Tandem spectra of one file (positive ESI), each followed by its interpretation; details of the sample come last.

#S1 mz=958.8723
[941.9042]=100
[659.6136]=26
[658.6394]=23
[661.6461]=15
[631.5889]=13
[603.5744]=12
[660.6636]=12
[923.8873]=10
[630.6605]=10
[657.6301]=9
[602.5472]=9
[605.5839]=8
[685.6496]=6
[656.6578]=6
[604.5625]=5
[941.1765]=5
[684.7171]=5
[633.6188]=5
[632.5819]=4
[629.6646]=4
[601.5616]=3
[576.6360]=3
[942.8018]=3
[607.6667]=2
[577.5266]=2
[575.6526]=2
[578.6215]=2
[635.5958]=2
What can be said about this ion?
Best ion formula, uncertain: C61H116NO6+. This scan alone may not settle the call. Some main peaks are unassigned, so the spectrum may be mixed. tR 4310 s.

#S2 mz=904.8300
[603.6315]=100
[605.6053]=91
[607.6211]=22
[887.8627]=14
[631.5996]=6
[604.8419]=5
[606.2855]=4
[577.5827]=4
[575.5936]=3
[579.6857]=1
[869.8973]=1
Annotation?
Best ion formula, uncertain: C57H110NO6+. tR 4321 s.

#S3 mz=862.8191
[589.5901]=100 C40H77O2+
[563.5735]=90 C38H75O2+
[845.8843]=73
[577.5266]=27
[844.7764]=12
[603.5997]=10
[605.6228]=8 C41H81O2+
[565.6473]=6
[575.5928]=5
[580.6449]=5
[604.6548]=5
[799.8301]=4
[579.5448]=4
[564.7006]=4
[578.6086]=4
[591.6234]=4
[606.6293]=4
[827.9717]=3
[826.5264]=3
[803.6221]=2
[537.6349]=2
[732.6019]=2
[746.4553]=2
[817.8240]=2
[708.5759]=2
[674.4152]=2
[561.5144]=2
[765.7217]=2
Identity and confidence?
Best ion formula, uncertain: C55H108NO5+. tR 4322 s.

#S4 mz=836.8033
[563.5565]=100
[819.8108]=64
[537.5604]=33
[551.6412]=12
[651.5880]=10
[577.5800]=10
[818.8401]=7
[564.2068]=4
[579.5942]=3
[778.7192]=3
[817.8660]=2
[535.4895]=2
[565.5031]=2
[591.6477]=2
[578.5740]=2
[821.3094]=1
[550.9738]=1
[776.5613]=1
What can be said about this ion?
Best ion formula, uncertain: C53H106NO5+. This scan alone may not settle the call. tR 4324 s.

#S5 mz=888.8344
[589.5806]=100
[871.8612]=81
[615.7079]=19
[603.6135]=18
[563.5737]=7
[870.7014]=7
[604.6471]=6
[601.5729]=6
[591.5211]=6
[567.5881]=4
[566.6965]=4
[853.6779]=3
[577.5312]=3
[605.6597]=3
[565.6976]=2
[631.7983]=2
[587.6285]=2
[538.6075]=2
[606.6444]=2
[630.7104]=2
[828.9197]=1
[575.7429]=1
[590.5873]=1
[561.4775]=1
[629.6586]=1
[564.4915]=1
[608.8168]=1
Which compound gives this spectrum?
Best ion formula, uncertain: C57H110NO5+. tR 4327 s.

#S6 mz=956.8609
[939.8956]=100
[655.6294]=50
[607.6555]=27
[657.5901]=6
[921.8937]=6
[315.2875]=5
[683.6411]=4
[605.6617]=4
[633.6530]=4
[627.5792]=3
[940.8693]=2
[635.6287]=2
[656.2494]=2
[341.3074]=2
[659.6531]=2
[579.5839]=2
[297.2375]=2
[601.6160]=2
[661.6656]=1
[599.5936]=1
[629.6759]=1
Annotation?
Ion formula C61H114NO6+; adduct and structure open. This scan alone may not settle the call. Some main peaks are unassigned, so the spectrum may be mixed. tR 4329 s.

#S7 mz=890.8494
[589.5940]=100 C40H77O2+
[563.5834]=92
[591.5947]=75
[873.8494]=54
[577.5457]=29
[590.6198]=26
[603.6229]=25
[617.6001]=24
[845.8433]=16
[605.6085]=14
[872.8914]=10
[565.5952]=9
[592.5322]=7 C37H70NO4+
[606.6420]=7
[616.6898]=4
[593.5747]=4
[854.8315]=3
[607.6909]=3
[619.7316]=3
[564.6914]=3
[608.7107]=3
[615.6106]=3
[561.6110]=3
[604.7665]=2
[634.8336]=2
[575.6414]=2
[635.6746]=2
[874.6772]=2
What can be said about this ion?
Best ion formula, uncertain: C57H112NO5+. This scan alone may not settle the call. tR 4330 s.

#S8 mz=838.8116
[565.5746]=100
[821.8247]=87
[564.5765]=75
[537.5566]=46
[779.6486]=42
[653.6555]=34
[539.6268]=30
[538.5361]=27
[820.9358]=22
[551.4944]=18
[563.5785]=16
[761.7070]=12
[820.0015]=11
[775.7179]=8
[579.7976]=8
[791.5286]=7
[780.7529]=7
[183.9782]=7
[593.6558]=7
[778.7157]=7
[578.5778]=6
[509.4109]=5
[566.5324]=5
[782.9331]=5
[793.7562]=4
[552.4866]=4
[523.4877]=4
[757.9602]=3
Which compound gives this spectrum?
Best ion formula, uncertain: C53H106NO5+. The selected precursor is its M+2 isotope peak. tR 4331 s.

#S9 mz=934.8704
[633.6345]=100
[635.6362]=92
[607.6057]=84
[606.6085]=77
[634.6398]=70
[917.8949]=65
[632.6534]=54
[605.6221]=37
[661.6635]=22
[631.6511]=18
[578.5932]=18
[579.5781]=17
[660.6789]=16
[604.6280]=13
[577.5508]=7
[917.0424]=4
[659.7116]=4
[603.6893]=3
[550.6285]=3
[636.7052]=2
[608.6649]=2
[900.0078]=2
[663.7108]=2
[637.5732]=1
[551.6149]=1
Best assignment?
Ion formula C59H114NO6+; adduct and structure open. The selected precursor is its M+2 isotope peak. tR 4333 s.

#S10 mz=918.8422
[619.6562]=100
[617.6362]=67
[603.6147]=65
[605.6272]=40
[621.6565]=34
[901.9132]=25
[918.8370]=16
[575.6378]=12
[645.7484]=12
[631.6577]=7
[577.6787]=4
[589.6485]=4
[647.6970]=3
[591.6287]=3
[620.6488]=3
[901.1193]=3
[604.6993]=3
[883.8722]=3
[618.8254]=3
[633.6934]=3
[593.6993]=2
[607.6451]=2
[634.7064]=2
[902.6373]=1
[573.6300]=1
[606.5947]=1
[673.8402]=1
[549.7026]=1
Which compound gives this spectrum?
Best ion formula, uncertain: C58H112NO6+. This scan alone may not settle the call. tR 4337 s.

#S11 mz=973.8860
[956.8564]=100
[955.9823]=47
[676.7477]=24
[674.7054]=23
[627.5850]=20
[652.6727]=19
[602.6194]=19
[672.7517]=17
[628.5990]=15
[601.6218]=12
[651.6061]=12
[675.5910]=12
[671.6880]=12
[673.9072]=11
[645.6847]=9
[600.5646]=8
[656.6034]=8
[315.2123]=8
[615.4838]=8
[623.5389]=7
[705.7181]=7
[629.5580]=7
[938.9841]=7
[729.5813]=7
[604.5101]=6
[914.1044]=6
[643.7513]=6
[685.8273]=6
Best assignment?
Best ion formula, uncertain: C61H117N2O6+. This ion alone may not settle the call. tR 4342 s.

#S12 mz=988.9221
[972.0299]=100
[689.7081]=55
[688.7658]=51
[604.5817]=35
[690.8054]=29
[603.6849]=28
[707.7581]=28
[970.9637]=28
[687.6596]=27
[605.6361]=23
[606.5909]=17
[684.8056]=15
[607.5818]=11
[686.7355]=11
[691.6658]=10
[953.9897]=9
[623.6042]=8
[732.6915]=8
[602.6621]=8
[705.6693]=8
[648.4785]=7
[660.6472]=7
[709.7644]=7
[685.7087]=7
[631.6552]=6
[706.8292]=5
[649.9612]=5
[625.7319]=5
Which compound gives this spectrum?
Best ion formula, uncertain: C63H122NO6+. tR 4343 s.

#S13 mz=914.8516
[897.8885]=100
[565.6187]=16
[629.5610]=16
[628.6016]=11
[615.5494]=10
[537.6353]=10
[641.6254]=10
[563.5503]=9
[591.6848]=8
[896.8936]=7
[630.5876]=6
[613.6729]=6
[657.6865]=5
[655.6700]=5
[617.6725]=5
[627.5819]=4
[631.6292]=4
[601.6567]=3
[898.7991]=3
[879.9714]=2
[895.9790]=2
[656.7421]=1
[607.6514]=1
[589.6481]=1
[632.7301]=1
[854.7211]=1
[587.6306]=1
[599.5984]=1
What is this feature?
Best ion formula, uncertain: C59H112NO5+. This scan alone may not settle the call. tR 4346 s.

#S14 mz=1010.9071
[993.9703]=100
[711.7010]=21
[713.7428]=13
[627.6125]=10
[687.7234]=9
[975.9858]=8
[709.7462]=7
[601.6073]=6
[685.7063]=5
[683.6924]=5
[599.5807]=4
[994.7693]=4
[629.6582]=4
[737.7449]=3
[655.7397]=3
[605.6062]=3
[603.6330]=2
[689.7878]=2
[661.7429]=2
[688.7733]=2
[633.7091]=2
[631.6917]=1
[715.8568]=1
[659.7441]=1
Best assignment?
Best ion formula, uncertain: C65H120NO6+. This scan alone may not settle the call. Some main peaks are unassigned, so the spectrum may be mixed. tR 4351 s.

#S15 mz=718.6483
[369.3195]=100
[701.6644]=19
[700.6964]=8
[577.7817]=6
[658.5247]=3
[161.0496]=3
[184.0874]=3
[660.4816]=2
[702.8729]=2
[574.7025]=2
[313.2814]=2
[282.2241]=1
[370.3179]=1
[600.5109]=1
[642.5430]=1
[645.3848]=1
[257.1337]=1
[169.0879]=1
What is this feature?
Best ion formula, uncertain: C49H84NO2+. This scan alone may not settle the call. Some main peaks are unassigned, so the spectrum may be mixed. tR 4352 s.

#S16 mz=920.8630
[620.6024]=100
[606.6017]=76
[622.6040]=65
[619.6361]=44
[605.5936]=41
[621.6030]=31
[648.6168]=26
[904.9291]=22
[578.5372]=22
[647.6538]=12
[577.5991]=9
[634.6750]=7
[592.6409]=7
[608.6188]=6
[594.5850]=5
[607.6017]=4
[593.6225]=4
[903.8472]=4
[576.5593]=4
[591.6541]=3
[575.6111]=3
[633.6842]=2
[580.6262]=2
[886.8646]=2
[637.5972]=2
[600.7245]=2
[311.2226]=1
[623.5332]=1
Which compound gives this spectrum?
Best ion formula, uncertain: C58H114NO6+. tR 4356 s.

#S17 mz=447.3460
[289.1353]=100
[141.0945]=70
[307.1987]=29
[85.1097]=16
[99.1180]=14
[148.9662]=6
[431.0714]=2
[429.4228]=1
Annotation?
Best ion formula, uncertain: C28H47O4+. Some main peaks are unassigned, so the spectrum may be mixed. tR 4367 s.

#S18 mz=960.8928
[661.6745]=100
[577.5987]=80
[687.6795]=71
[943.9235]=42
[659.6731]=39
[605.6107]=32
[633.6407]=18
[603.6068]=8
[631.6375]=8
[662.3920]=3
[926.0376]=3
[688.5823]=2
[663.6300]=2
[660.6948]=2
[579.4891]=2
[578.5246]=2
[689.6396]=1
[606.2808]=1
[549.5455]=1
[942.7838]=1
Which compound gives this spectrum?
Best ion formula, uncertain: C61H118NO6+. tR 4369 s.

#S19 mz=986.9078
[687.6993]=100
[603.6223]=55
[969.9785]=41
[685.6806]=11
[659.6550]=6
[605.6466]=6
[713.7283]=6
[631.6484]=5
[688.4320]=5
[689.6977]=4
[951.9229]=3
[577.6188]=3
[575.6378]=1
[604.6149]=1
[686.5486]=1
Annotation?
Ion formula C63H120NO6+; adduct and structure open. This scan alone may not settle the call. tR 4371 s.

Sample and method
Species: Mus musculus
Instrument: LTQ Orbitrap Velos Pro
Time: 7 days
Method: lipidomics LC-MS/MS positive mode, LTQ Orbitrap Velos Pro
Material: lung
Project: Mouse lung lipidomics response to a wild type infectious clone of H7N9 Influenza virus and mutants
